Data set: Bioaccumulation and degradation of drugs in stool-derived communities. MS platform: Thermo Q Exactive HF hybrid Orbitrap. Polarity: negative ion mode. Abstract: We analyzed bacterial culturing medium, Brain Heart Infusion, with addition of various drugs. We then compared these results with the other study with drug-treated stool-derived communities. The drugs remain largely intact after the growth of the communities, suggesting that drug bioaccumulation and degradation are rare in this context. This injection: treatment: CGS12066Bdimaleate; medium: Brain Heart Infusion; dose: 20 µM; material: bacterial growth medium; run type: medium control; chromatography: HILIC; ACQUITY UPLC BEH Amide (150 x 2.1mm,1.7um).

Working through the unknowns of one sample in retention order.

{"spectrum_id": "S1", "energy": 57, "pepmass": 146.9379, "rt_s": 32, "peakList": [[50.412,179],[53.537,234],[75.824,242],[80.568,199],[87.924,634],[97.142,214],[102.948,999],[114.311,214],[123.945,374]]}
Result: Probably not a sample metabolite as such: iron adduct ion, FeC2H3O4-.

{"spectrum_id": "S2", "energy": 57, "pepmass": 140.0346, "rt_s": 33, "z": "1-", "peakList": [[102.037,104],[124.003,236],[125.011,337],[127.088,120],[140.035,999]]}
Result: Ion formula C6H6NO3-; adduct and structure open. This scan alone may not settle the call.

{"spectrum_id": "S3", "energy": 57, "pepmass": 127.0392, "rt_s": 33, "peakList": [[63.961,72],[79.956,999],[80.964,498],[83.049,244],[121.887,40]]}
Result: Reads as inorganic or metal-containing ion. The spectrum may be mixed.

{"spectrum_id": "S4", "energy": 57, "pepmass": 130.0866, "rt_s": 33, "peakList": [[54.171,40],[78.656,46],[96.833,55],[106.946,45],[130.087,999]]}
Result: Ion formula C6H12NO2-; adduct and structure open. May be an in-source fragment.

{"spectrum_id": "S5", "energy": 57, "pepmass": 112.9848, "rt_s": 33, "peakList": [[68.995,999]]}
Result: Likely Trifluoroacetic acid, O=C(O)C(F)(F)F (C2HF3O2, [M-H]-). Likely class: Carboxylic acids and derivatives. This scan alone may not settle the call.
Ranked candidates for C2HF3O2 [M-H]-: Trifluoroacetic acid, O=C(O)C(F)(F)F, p=0.78; something else, p=0.22
Peak formulas, by exact mass: m/z 68.995 CF3- loss of CO2

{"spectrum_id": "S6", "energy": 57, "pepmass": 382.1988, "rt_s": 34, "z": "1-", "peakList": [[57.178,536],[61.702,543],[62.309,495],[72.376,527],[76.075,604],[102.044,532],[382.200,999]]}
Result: Ion formula C18H28N3O6-; adduct and structure open. This scan alone may not settle the call.

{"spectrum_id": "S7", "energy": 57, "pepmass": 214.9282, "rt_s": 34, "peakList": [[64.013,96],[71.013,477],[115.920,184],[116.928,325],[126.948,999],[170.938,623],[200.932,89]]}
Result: Reads as inorganic or metal-containing ion.

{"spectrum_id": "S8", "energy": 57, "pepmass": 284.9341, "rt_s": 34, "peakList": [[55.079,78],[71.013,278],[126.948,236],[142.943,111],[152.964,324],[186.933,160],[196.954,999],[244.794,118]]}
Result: Reads as inorganic or metal-containing ion.

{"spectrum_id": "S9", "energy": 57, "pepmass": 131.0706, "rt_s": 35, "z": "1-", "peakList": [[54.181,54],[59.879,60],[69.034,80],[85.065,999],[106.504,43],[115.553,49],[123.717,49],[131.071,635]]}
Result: Ion formula C6H11O3-; adduct and structure open.
Peak formulas, by exact mass: m/z 131.071 precursor; m/z 85.065 C5H9O- loss of CH2O2; m/z 69.034 C4H5O- loss of C2H6O2

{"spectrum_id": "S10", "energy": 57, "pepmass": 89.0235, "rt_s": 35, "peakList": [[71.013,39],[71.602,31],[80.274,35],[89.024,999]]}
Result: Ion formula C3H5O3-; adduct and structure open. This scan alone may not settle the call.

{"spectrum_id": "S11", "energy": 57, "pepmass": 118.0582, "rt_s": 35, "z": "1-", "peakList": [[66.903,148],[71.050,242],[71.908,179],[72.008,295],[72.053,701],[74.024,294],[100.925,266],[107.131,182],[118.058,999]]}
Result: Best ion formula, uncertain: C5H9O3-. What was isolated is the M+1 isotope of that ion.

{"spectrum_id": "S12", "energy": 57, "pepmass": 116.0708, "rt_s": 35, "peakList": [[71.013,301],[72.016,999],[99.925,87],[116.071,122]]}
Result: C5H10NO2-; most likely C5H11NO2 as [M-H]-. No structure assigned. Some main peaks are unassigned, so the spectrum may be mixed. The spectrum may be mixed.

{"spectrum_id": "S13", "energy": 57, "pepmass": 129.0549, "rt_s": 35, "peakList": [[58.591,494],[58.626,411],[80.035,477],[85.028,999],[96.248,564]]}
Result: Ion formula C6H9O3-; adduct and structure open. This scan alone may not settle the call. Some main peaks are unassigned, so the spectrum may be mixed.

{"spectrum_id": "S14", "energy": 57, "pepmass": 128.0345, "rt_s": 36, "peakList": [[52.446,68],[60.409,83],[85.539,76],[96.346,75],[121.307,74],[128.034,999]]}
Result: Best ion formula, uncertain: C5H6NO3-. This scan alone may not settle the call.

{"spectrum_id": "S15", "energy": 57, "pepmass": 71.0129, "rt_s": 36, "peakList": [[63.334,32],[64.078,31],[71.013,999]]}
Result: Ion formula C3H3O2-; adduct and structure open. May be an in-source fragment.

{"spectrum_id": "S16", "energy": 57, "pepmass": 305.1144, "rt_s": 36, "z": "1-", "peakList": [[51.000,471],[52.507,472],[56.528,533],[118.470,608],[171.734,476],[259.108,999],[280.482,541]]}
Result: Ion formula C15H17N2O5-; adduct and structure open. This scan alone may not settle the call. Some main peaks are unassigned, so the spectrum may be mixed.

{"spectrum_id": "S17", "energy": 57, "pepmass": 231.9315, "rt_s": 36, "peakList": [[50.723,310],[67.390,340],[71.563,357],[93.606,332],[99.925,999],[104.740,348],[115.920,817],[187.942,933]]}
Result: Reads as inorganic or metal-containing ion. This scan alone may not settle the call.

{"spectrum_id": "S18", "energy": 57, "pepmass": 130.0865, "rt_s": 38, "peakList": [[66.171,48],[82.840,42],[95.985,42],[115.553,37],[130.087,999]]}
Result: Ion formula C6H12NO2-; adduct and structure open. May be an in-source fragment.

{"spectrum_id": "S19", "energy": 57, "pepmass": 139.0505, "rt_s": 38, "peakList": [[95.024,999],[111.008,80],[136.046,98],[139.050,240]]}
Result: C6H7N2O2-; most likely C6H8N2O2 as [M-H]-. No structure assigned.
Peak formulas, by exact mass: m/z 139.050 precursor; m/z 95.024 C4H3N2O- loss of C2H4O
